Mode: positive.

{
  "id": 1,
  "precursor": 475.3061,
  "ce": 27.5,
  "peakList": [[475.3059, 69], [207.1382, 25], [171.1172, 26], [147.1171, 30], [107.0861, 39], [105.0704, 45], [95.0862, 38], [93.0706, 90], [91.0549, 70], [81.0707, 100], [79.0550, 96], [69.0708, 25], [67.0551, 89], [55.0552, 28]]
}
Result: Tentative composition C28H43O6+.
Fragment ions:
475.3059 precursor
207.1382 C13H19O2+
171.1172 C13H15+
147.1171 C11H15+
107.0861 C8H11+
105.0704 C8H9+
95.0862 C7H11+
93.0706 C7H9+
91.0549 C7H7+
81.0707 C6H9+
79.0550 C6H7+
69.0708 C5H9+
67.0551 C5H7+
55.0552 C4H7+

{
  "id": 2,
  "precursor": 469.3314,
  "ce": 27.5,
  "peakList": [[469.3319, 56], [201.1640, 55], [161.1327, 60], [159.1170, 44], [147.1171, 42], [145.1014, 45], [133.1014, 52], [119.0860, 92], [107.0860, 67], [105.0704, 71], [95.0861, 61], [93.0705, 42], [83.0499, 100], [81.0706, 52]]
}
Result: Ion C30H45O4+, likely [M+H]+ of C30H44O4; structure open.
Fragment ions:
469.3319 precursor
201.1640 C15H21+
161.1327 C12H17+
159.1170 C12H15+
147.1171 C11H15+
145.1014 C11H13+
133.1014 C10H13+
119.0860 C9H11+
107.0860 C8H11+
105.0704 C8H9+
95.0861 C7H11+
93.0705 C7H9+
83.0499 C5H7O+
81.0706 C6H9+

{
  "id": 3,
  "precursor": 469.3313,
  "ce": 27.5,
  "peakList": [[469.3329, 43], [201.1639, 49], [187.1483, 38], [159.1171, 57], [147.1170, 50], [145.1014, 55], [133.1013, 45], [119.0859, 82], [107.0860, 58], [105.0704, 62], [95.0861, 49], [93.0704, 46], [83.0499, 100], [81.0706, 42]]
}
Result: Ion C30H45O4+, likely [M+H]+ of C30H44O4; structure open.
Fragment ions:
469.3329 precursor
201.1639 C15H21+
187.1483 C14H19+
159.1171 C12H15+
147.1170 C11H15+
145.1014 C11H13+
133.1013 C10H13+
119.0859 C9H11+
107.0860 C8H11+
105.0704 C8H9+
95.0861 C7H11+
93.0704 C7H9+
83.0499 C5H7O+
81.0706 C6H9+

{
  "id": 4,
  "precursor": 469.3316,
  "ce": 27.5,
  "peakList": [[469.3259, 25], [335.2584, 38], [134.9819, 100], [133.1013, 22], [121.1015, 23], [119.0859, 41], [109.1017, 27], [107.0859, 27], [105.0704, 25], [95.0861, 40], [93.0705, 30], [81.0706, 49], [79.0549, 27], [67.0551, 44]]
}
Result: By mass alone: 133.1013 C10H13+, 121.1015 C9H13+, 119.0859 C9H11+, 109.1017 C8H13+, 107.0859 C8H11+, 105.0704 C8H9+, 95.0861 C7H11+, 93.0705 C7H9+. No formula scored well. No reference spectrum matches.

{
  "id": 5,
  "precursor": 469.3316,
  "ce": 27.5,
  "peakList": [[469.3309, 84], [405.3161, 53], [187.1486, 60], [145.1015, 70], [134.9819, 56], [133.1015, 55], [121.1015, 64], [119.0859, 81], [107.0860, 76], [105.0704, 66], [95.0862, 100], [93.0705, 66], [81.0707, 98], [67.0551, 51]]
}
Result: Ion C30H45O4+, likely [M+H]+ of C30H44O4; structure open.
Ranked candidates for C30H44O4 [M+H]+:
CC1(C(=O)O)CCC2(C)CCC3(C)C(=C2C1)CC(=O)C1C2(C)CCC(=O)C(C)(C)C2CCC13C 0.08
CC1(C)CCC23CCC4(C)C(CCC5C6(C)CC(=O)C(=O)C(C)(C)C6CCC54C)C2C1OC3=O 0.03
other 0.89
Fragment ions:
469.3309 precursor
405.3161 C29H41O+
187.1486 C14H19+
145.1015 C11H13+
133.1015 C10H13+
121.1015 C9H13+
119.0859 C9H11+
107.0860 C8H11+
105.0704 C8H9+
95.0862 C7H11+
93.0705 C7H9+
81.0707 C6H9+
67.0551 C5H7+

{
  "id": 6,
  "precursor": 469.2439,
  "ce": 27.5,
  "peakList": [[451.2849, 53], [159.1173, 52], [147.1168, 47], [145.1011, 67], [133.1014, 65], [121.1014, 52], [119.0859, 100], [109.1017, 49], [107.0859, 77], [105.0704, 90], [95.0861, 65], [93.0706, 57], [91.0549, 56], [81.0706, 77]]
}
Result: Ion C24H37O9+, likely [M+H]+ of C24H36O9; structure open.
Fragment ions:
159.1173 C12H15+
147.1168 C11H15+
145.1011 C11H13+
133.1014 C10H13+
121.1014 C9H13+
119.0859 C9H11+
109.1017 C8H13+
107.0859 C8H11+
105.0704 C8H9+
95.0861 C7H11+
93.0706 C7H9+
91.0549 C7H7+
81.0706 C6H9+

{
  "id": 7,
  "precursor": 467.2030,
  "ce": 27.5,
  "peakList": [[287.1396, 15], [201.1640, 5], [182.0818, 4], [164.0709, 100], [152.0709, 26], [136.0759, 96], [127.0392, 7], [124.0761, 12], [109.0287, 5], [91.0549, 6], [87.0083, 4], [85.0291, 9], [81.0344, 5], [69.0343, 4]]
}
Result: Neutral losses: C6H12O6 to 287.1396. Ranked ion formulas (unconfirmed): C22H31N2O9+ (83% of fragment height). Top candidate: [M+H]+ of C22H30N2O9. Under C22H31N2O9+: fragment formulas: 287.1396 C16H19N2O3+, 201.1640 C15H21+, 182.0818 C9H12NO3+, 164.0709 C9H10NO2+, 152.0709 C8H10NO2+, 136.0759 C8H10NO+, 127.0392 C6H7O3+, 124.0761 C7H10NO+, 109.0287 C6H5O2+, 91.0549 C7H7+, 85.0291 C4H5O2+, 81.0344 C5H5O+, 69.0343 C4H5O+. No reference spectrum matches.

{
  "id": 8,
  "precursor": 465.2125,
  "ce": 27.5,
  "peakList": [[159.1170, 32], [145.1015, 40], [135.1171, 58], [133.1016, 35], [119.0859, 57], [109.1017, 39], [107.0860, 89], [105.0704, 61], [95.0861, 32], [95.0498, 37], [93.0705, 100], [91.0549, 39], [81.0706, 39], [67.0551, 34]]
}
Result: Tentative composition C24H33O9+.
Fragment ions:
159.1170 C12H15+
145.1015 C11H13+
135.1171 C10H15+
133.1016 C10H13+
119.0859 C9H11+
109.1017 C8H13+
107.0860 C8H11+
105.0704 C8H9+
95.0861 C7H11+
95.0498 C6H7O+
93.0705 C7H9+
91.0549 C7H7+
81.0706 C6H9+
67.0551 C5H7+

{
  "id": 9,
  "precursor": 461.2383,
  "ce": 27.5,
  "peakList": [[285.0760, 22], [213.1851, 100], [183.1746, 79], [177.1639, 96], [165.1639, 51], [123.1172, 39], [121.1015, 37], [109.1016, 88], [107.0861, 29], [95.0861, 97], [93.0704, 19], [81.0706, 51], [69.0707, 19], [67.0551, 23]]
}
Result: Ion C22H37O10+, likely [M+H]+ of C22H36O10; structure open.
Fragment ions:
213.1851 C13H25O2+
183.1746 C12H23O+
177.1639 C13H21+
165.1639 C12H21+
123.1172 C9H15+
121.1015 C9H13+
109.1016 C8H13+
107.0861 C8H11+
95.0861 C7H11+
93.0704 C7H9+
81.0706 C6H9+
69.0707 C5H9+
67.0551 C5H7+

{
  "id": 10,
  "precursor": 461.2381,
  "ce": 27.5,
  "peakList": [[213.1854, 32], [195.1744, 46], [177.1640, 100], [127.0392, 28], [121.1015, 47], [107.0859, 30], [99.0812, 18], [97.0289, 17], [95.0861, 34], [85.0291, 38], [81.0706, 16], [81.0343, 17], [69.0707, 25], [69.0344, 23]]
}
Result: Ion C22H37O10+, likely [M+H]+ of C22H36O10; structure open.
Fragment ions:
213.1854 C13H25O2+
195.1744 C13H23O+
177.1640 C13H21+
127.0392 C6H7O3+
121.1015 C9H13+
107.0859 C8H11+
99.0812 C6H11O+
97.0289 C5H5O2+
95.0861 C7H11+
85.0291 C4H5O2+
81.0706 C6H9+
81.0343 C5H5O+
69.0707 C5H9+
69.0344 C4H5O+

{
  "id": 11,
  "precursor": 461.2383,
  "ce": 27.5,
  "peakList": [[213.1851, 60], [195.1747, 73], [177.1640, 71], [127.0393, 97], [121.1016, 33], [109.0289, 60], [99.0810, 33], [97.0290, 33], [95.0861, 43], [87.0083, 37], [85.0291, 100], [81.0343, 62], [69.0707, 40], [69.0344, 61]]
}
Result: Ion C22H37O10+, likely [M+H]+ of C22H36O10; structure open.
Fragment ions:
213.1851 C13H25O2+
195.1747 C13H23O+
177.1640 C13H21+
127.0393 C6H7O3+
121.1016 C9H13+
109.0289 C6H5O2+
99.0810 C6H11O+
97.0290 C5H5O2+
95.0861 C7H11+
87.0083 C3H3O3+
85.0291 C4H5O2+
81.0343 C5H5O+
69.0707 C5H9+
69.0344 C4H5O+

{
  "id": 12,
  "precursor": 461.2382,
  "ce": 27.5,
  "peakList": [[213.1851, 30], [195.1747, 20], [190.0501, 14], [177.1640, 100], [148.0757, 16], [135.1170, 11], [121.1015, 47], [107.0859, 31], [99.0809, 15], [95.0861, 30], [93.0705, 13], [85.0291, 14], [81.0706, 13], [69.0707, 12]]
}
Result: Ion C22H37O10+, likely [M+H]+ of C22H36O10; structure open.
Fragment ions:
213.1851 C13H25O2+
195.1747 C13H23O+
177.1640 C13H21+
135.1170 C10H15+
121.1015 C9H13+
107.0859 C8H11+
99.0809 C6H11O+
95.0861 C7H11+
93.0705 C7H9+
85.0291 C4H5O2+
81.0706 C6H9+
69.0707 C5H9+

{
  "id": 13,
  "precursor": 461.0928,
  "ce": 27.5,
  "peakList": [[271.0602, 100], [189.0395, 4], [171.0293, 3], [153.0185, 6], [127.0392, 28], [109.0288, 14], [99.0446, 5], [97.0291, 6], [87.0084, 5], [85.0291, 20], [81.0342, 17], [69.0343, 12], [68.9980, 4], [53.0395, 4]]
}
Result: Tentative composition C18H21O14+.
Fragment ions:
271.0602 C15H11O5+
189.0395 C7H9O6+
153.0185 C7H5O4+
127.0392 C6H7O3+
109.0288 C6H5O2+
99.0446 C5H7O2+
97.0291 C5H5O2+
87.0084 C3H3O3+
85.0291 C4H5O2+
81.0342 C5H5O+
69.0343 C4H5O+

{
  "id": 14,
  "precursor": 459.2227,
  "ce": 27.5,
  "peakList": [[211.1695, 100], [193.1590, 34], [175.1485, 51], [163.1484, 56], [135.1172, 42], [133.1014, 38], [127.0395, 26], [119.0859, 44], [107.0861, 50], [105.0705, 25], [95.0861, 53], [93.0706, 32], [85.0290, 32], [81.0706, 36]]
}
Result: Neutral losses: C12H20O10 to 135.1172. By mass alone: 163.1484 C12H19+, 135.1172 C10H15+, 133.1014 C10H13+, 127.0395 C6H7O3+, 119.0859 C9H11+, 107.0861 C8H11+, 105.0705 C8H9+, 95.0861 C7H11+, 93.0706 C7H9+, 85.0290 C4H5O2+. No formula scored well. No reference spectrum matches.

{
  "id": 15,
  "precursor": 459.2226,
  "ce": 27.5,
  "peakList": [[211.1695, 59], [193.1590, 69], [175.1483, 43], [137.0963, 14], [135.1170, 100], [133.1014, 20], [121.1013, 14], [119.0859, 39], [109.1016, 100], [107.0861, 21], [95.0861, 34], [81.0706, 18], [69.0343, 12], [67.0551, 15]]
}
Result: [M+H]+ of C22H34O10; a weak lead is CC1=CC(=O)CC(C)(C)C1CCC(C)OC1OC(COC(=O)CC(=O)O)C(O)C(O)C1O or something close to it. Class: Fatty Acyls.
Ranked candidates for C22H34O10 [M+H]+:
CC1=CC(=O)CC(C)(C)C1CCC(C)OC1OC(COC(=O)CC(=O)O)C(O)C(O)C1O 0.68
other 0.32
Fragment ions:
211.1695 C13H23O2+
193.1590 C13H21O+
175.1483 C13H19+
137.0963 C9H13O+
135.1170 C10H15+
133.1014 C10H13+
121.1013 C9H13+
119.0859 C9H11+
109.1016 C8H13+
107.0861 C8H11+
95.0861 C7H11+
81.0706 C6H9+
69.0343 C4H5O+
67.0551 C5H7+

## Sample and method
Study organism: Perilla frutescens
Acquired on: Q Exactive
Study: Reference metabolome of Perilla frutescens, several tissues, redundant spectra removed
